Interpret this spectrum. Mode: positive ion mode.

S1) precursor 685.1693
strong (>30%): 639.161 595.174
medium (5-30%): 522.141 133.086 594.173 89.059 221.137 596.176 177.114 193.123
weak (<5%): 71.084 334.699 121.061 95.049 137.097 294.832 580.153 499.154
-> Losses from the precursor: CH2O2 to 639.161. Retention time: 13.9 min.

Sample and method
Source: Mus musculus
Mass spectrometer: 6545 Q-TOF LC/MS
Treatment: ARDS, engineered EVs (IL4)
Extract: chloroform-methanol-water (1:3:1)
Health: ARDS
Material: bronchoalveolar lavage fluid
Latitude and longitude as deposited: 40.00 N, 83.02 W
Title: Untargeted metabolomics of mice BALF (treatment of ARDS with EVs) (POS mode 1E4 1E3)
